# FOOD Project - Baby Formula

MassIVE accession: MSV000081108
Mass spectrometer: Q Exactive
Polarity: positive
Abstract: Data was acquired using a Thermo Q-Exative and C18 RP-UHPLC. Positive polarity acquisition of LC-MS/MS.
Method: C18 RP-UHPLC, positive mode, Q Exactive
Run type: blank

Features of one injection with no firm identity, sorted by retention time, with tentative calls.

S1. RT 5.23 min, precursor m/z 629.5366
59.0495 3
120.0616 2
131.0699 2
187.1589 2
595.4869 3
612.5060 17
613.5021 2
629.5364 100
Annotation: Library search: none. Formula: undetermined. Neutral losses: NH3 to 612.5060.

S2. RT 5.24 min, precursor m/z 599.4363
57.0339 5 C3H5O+
59.0496 100 C3H7O+
117.0908 32 C6H13O2+
175.1319 12 C9H19O3+
436.2526 4
Annotation: [M+H]+ of C30H62O11; a weak lead is PPG (10), CC(O)COC(C)COC(C)COC(C)COC(C)COC(C)COC(C)COC(C)COC(C)COC(C)CO or something close to it. This ion alone may not settle the call.

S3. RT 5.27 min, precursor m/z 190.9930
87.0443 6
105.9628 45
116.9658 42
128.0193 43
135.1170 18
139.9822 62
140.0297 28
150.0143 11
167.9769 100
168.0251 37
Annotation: Likely inorganic or metal-containing ion.

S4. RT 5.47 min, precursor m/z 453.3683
84.0899 4
140.0681 25
210.1850 100 C13H24NO+
227.2126 22 C13H27N2O+
296.3025 4
355.3489 5
356.4421 4
417.3489 5 C26H45N2O2+
422.8554 5
Annotation: Tentative composition C26H49N2O4+.

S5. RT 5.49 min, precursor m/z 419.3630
90.9768 13
105.0698 96 C8H9+
117.0700 35 C9H9+
122.0963 7 C8H12N+
131.0855 40 C10H11+
145.1015 11 C11H13+
355.3003 12 C25H39O+
384.3258 100 C26H42NO+
385.3253 14
401.3536 27 C26H45N2O+
Annotation: Ion C26H47N2O2+, likely [M+H]+ of C26H46N2O2; structure open.

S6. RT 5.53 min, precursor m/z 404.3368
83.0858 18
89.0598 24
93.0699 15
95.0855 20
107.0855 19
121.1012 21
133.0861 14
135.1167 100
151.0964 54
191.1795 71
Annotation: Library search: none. Ranked ion formulas (unconfirmed): C22H46NO5+ (score 0.43, explains 86%).

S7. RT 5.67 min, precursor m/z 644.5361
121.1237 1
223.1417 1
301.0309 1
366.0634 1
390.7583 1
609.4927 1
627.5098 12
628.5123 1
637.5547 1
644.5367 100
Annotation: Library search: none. Ranked ion formulas (unconfirmed): C39H70N3O4+ (score 0.50, explains 58%). Neutral losses: NH3 to 627.5098.

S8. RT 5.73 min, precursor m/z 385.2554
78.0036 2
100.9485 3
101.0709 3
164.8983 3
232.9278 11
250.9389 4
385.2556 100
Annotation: Ion formula C19H38NaO6+; adduct and structure open. This ion alone may not settle the call.

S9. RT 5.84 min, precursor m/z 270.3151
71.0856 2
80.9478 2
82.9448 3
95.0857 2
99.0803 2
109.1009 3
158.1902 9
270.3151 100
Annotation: Ion formula C18H40N+; adduct and structure open.

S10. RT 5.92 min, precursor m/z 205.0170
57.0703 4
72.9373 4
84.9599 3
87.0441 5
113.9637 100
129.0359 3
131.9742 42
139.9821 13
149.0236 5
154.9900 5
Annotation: Likely inorganic or metal-containing ion.

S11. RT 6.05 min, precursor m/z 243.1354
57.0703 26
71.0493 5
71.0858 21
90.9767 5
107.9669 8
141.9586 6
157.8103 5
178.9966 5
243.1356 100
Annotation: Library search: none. Formula: undetermined.

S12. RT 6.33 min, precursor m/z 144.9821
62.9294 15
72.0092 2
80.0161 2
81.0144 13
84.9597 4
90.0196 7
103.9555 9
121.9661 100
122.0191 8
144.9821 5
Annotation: Likely inorganic or metal-containing ion.

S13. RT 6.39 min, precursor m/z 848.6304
57.0339 6 C3H5O+
59.0496 100 C3H7O+
117.0911 43 C6H13O2+
147.9076 3
162.0532 3
175.1330 16 C9H19O3+
447.3475 3
474.4071 3
535.7899 3
787.6613 3
Annotation: [M+NH4]+ of C42H86O15, probably CC(O)COC(C)COC(C)COC(C)COC(C)COC(C)COC(C)COC(C)COC(C)COC(C)COC(C)COC(C)COC(C)COC(C)CO. Likely class: Organooxygen compounds.
Ranked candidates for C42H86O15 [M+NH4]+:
- CC(O)COC(C)COC(C)COC(C)COC(C)COC(C)COC(C)COC(C)COC(C)COC(C)COC(C)COC(C)COC(C)COC(C)CO (0.79)
- other (0.21)

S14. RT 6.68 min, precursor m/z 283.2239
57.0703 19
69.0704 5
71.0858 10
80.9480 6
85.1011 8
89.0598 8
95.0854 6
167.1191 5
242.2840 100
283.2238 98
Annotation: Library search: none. Formula: undetermined.

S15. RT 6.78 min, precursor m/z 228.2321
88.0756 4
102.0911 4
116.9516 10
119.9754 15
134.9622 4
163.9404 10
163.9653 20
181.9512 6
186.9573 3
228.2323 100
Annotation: Ion formula C14H30NO+; adduct and structure open.

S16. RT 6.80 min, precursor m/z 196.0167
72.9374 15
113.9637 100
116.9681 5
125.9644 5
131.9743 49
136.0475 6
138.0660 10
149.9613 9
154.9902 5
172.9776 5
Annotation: Likely inorganic or metal-containing ion.

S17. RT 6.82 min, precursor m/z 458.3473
57.0704 14 C4H9+
71.0857 57 C5H11+
85.1012 32 C6H13+
89.0597 100
121.0647 68 C8H9O+
133.0861 70
165.0915 57 C10H13O2+
291.2328 13
315.1806 99 C16H27O6+
441.3221 21 C25H45O6+
Annotation: [M+NH4]+ of C25H44O6; a weak lead is CCCCCCCCCc1ccc(OCCOCCOCCOCCOCCO)cc1 or something close to it. Likely class: Benzene and substituted derivatives.
Ranked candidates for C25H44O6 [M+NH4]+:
- CCCCCCC(C)(C)c1ccc(OCCOCCOCCOCCOCCO)cc1 (0.28)
- CCCCCCCCCc1ccc(OCCOCCOCCOCCOCCO)cc1 (0.14)
- other (0.58)

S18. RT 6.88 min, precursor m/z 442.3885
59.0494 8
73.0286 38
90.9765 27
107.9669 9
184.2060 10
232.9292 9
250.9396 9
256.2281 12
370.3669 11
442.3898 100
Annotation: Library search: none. Formula: undetermined.

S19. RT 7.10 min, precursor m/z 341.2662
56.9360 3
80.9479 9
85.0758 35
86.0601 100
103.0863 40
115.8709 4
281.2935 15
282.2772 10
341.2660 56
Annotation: Ion formula C18H38NaO4+; adduct and structure open. This ion alone may not settle the call. Much of the strong signal is not assigned to this ion.

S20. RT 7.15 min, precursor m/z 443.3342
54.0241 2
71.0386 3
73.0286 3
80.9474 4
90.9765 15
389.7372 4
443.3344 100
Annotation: Ion formula C23H48NaO6+; adduct and structure open. This ion alone may not settle the call.

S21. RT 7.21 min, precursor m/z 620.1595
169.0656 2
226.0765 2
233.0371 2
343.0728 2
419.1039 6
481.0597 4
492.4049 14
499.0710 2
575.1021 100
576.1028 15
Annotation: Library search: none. Ranked ion formulas (unconfirmed): C21H35NO18P+ (score 0.28, explains 75%); C28H30NO15+ (score 0.24, explains 75%). Neutral losses: C2H7N to 575.1021.

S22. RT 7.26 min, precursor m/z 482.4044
57.0704 15 C4H9+
71.0858 17 C5H11+
80.9480 7
85.1012 12 C6H13+
89.0597 100
90.9766 7
133.0859 61
177.1124 15
283.1748 36 C12H27O7+
465.3749 6 C25H53O7+
Annotation: Ion C25H56NO7+, likely [M+NH4]+ of C25H52O7; structure open. Likely class: Organooxygen compounds.
Ranked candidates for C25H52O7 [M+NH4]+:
- CCCCCCCCCCCCCOCCOCCOCCOCCOCCOCCO (0.28)
- CCCCCCCCCCCC(C)OCCOCCOCCOCCOCCOCCO (in silico) (0.06)
- other (0.66)

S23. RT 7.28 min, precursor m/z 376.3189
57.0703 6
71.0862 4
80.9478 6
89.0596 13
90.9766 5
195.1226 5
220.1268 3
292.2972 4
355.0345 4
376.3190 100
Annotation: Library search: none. Formula: undetermined.

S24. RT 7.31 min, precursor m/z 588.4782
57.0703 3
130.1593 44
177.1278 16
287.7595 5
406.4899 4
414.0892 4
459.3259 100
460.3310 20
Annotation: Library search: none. Ranked ion formulas (unconfirmed): C40H62NO2+ (score 0.48, explains 81%).

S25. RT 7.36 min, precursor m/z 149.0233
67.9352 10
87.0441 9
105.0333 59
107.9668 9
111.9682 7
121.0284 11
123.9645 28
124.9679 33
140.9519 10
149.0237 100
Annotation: Tentative composition C8H5O3+.

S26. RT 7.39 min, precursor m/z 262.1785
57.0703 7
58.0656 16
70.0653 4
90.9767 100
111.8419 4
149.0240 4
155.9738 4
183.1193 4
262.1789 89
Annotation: Likely inorganic or metal-containing ion.

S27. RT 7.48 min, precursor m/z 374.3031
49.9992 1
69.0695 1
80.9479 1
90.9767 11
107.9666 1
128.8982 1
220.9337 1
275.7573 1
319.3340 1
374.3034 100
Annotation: Ion formula C22H41NNaO2+; adduct and structure open. This ion alone may not settle the call.

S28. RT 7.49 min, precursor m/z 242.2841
57.0703 25 C4H9+
71.0859 24 C5H11+
85.1012 14 C6H13+
114.9562 8
131.9739 4
149.9848 3
159.9691 9
177.9797 5
178.9603 19
242.2841 100 C16H36N+ precursor
Annotation: Ion formula C16H36N+; adduct and structure open. Likely class: Organonitrogen compounds. A better scan would help confirm this.

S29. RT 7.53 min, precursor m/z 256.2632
57.0704 5 C4H9+
69.0702 3 C5H9+
71.0857 2 C5H11+
74.0602 3 C3H8NO+
83.0855 2 C6H11+
85.1013 1 C6H13+
88.0757 13 C4H10NO+
102.0914 8 C5H12NO+
140.0679 3
256.2632 100 C16H34NO+ precursor
Annotation: Likely Palmitamide, CCCCCCCCCCCCCCCC(N)=O or a close isomer (C16H33NO, [M+H]+). Likely class: Fatty Acyls.
Ranked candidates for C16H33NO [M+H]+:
- Palmitamide, CCCCCCCCCCCCCCCC(N)=O (0.86)
- other (0.14)

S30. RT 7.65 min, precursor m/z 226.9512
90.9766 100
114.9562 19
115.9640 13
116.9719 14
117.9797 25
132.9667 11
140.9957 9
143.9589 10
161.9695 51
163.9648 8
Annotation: Likely inorganic or metal-containing ion.

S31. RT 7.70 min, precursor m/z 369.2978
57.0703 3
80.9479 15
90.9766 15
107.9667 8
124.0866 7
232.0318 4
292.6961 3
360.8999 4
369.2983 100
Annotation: Ion formula C20H42NaO4+; adduct and structure open. This ion alone may not settle the call.

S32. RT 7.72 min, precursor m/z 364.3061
57.0704 25 C4H9+
71.0857 18 C5H11+
73.0287 100 C3H5O2+
80.9481 11
85.1012 16 C6H13+
89.0597 64
90.9768 9
133.0859 17
151.0965 63 C6H15O4+
319.2854 10 C18H39O4+
Annotation: Likely 2-[2-(2-dodecoxyethoxy)ethoxy]ethyl formate, CCCCCCCCCCCCOCCOCCOCCOC=O or a close isomer (C19H38O5, [M+NH4]+). Likely class: Carboxylic acids and derivatives.
Ranked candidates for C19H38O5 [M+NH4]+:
- 2-[2-(2-dodecoxyethoxy)ethoxy]ethyl formate, CCCCCCCCCCCCOCCOCCOCCOC=O (0.72)
- other (0.28)

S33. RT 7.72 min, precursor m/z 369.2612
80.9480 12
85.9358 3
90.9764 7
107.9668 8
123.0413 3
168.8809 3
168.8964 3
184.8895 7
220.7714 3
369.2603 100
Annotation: Ion formula C19H38NaO5+; adduct and structure open. This ion alone may not settle the call.

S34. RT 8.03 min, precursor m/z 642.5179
57.0703 12 C4H9+
71.0857 15 C5H11+
85.1011 27 C6H13+
89.0598 100 C4H9O2+
133.0860 57 C6H13O3+
177.1111 14 C8H17O4+
248.7915 8
509.5931 9
590.8340 9
590.9200 9
Annotation: [M+NH4]+ of C33H68O10; a weak lead is CCCCCCCCCCCCCCCOCCOCCOCCOCCOCCOCCOCCOCCOCCO or something close to it. Likely class: Organooxygen compounds.
Ranked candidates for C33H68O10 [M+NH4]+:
- CCCCCCCCCCCCCCCOCCOCCOCCOCCOCCOCCOCCOCCOCCO (0.57)
- other (0.43)
